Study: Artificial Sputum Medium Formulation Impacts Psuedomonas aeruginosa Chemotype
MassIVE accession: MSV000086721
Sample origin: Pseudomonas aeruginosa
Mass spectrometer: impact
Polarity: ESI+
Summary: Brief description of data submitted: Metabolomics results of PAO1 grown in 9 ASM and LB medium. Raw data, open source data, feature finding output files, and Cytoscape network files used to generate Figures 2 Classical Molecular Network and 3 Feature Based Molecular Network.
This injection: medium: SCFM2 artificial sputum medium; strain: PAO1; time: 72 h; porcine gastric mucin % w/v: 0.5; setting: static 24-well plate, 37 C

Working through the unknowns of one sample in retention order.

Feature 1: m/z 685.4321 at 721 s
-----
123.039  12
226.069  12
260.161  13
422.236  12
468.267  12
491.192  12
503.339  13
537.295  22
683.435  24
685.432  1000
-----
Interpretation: Best ion formula, uncertain: C38H62NaO9+. This scan alone may not settle the call.

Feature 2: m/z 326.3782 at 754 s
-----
104.992  30
183.118  19
184.208  26
184.888  12
186.220  216 C12H28N+
187.226  31
232.062  12
326.378  1000 C22H48N+ (precursor)
-----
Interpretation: [M]+ of C22H48N; probably Didecyl-dimethylammonium, CCCCCCCCCC[N+](C)(C)CCCCCCCCCC or a near isomer. Class: Organonitrogen compounds. Estimated probability 0.86.
Structure candidates for C22H48N [M]+, most likely first: Didecyl-dimethylammonium, CCCCCCCCCC[N+](C)(C)CCCCCCCCCC 34% | not listed 66%

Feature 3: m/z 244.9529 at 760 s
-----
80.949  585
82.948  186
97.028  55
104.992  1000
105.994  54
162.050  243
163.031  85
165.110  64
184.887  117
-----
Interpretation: Likely inorganic or metal-containing ion. This scan alone may not settle the call. Estimated probability 0.78.

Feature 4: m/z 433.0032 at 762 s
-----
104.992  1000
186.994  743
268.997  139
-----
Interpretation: Reads as salt cluster ion (C10H15O10Na6+). Estimated probability 0.87.

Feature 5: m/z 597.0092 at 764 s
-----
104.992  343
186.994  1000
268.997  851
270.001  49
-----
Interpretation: Reads as salt cluster ion (C14H21O14Na8+). Estimated probability 0.94.

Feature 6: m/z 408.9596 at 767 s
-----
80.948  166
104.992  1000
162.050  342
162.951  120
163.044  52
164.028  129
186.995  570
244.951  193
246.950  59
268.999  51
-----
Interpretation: Reads as salt cluster ion (C8H12O8ClNa6+). Estimated probability 0.94.

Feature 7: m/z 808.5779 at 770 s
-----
86.096  64 C5H12N+
146.980  1000 C2H5NaO4P+
603.532  231
604.535  65
625.514  506
626.517  247
749.504  433 C41H75NaO8P+ loss of C3H9N
750.514  154
751.510  66
808.576  828 C44H84NNaO8P+ (precursor)
-----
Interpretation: Ion formula C44H84NNaO8P+; adduct and structure open. Class: Glycerophospholipids. Estimated probability 0.95.

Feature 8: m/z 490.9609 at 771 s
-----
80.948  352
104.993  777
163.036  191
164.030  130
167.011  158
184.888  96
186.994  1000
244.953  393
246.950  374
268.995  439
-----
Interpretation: Reads as salt cluster ion (C10H15O10ClNa7+). Estimated probability 0.60.

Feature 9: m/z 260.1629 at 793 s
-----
98.977  116
116.987  38
128.964  49
146.059  62 C9H8NO+
147.065  64
158.975  44
175.063  550
176.066  104
188.069  134 C11H10NO2+ loss of C5H12
260.164  1000 C16H22NO2+ (precursor)
-----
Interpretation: Tentatively 2-heptyl-3-hydroxy-4(1H)-Quinolone, CCCCCCCc1nc2ccccc2c(O)c1O or a related isomer (C16H21NO2, [M+H]+). This scan alone may not settle the call. Estimated probability 0.52.
Structure candidates for C16H21NO2 [M+H]+, most likely first: 2-heptyl-3-hydroxy-4(1H)-Quinolone, CCCCCCCc1nc2ccccc2c(O)c1O 42% | not listed 58%

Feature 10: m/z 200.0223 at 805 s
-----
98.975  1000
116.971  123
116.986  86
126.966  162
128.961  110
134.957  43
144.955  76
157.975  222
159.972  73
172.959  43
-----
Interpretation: Likely inorganic or metal-containing ion. Estimated probability 0.80.

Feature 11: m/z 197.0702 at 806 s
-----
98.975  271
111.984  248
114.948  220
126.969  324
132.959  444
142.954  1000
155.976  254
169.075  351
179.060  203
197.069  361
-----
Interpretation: Likely inorganic or metal-containing ion. Estimated probability 0.80.

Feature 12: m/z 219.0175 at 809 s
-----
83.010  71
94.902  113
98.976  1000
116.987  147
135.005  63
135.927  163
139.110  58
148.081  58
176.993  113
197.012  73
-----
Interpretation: Likely inorganic or metal-containing ion. Estimated probability 0.80.

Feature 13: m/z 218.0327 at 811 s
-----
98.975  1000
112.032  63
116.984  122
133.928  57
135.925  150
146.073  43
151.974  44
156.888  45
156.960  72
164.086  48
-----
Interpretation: Likely inorganic or metal-containing ion. Estimated probability 0.80.

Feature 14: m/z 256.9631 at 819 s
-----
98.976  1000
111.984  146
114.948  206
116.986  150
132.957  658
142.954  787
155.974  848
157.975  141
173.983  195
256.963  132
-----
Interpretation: Likely inorganic or metal-containing ion. Estimated probability 0.80.

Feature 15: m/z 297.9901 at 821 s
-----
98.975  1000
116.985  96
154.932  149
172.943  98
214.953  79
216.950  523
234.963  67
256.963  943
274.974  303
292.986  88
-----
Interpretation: Likely inorganic or metal-containing ion. Estimated probability 0.80.

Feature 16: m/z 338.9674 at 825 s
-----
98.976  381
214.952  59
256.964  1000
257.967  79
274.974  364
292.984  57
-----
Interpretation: Likely inorganic or metal-containing ion. Estimated probability 0.80.

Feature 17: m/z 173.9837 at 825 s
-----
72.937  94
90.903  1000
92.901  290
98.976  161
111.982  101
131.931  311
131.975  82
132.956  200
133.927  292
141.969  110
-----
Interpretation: Likely inorganic or metal-containing ion. This scan alone may not settle the call. Estimated probability 0.78.

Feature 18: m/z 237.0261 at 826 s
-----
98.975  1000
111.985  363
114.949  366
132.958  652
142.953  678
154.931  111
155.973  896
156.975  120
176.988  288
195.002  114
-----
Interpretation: Likely inorganic or metal-containing ion. Estimated probability 0.80.

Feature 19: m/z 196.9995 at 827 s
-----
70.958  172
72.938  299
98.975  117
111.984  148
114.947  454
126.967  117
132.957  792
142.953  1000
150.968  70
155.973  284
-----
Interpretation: Likely inorganic or metal-containing ion. Estimated probability 0.80.

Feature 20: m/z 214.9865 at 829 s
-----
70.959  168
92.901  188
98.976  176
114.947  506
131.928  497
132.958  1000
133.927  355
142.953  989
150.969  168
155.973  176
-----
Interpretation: Likely inorganic or metal-containing ion. Estimated probability 0.80.

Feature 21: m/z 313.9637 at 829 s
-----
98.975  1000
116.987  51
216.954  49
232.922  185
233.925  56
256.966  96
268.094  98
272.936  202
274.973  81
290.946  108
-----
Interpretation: Likely inorganic or metal-containing ion. Estimated probability 0.80.

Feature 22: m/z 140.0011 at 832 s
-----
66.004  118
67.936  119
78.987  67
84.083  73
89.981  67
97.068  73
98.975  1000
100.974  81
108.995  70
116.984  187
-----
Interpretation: Likely inorganic or metal-containing ion. Estimated probability 0.80.

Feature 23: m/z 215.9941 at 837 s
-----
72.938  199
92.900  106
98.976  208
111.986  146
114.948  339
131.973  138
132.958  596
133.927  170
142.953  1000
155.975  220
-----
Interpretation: Likely inorganic or metal-containing ion. Estimated probability 0.80.

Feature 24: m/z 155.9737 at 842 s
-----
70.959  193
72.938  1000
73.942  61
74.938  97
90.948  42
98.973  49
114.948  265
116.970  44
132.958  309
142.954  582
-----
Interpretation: Likely inorganic or metal-containing ion. Estimated probability 0.80.

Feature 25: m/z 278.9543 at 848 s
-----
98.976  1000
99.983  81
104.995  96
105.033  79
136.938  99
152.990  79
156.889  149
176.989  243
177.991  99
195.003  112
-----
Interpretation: No annotation.

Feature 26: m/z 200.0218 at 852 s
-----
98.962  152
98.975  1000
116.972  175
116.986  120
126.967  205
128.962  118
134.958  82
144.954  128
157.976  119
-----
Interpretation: Likely inorganic or metal-containing ion. Estimated probability 0.80.

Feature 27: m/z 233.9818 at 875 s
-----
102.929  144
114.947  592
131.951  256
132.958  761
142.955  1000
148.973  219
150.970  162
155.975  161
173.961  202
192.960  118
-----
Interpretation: Likely inorganic or metal-containing ion. Estimated probability 0.80.

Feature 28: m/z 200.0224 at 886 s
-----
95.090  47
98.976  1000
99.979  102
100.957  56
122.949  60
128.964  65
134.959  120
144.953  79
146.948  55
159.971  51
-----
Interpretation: Likely inorganic or metal-containing ion. Estimated probability 0.80.

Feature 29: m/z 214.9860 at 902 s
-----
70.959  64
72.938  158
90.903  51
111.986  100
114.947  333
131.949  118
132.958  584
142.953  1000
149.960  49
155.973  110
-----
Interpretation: Likely inorganic or metal-containing ion. Estimated probability 0.80.

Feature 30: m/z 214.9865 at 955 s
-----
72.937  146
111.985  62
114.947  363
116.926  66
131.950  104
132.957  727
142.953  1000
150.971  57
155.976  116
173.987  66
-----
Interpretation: Likely inorganic or metal-containing ion. Estimated probability 0.80.

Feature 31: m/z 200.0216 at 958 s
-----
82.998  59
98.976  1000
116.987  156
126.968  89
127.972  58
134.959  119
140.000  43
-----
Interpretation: Likely inorganic or metal-containing ion. Estimated probability 0.80.
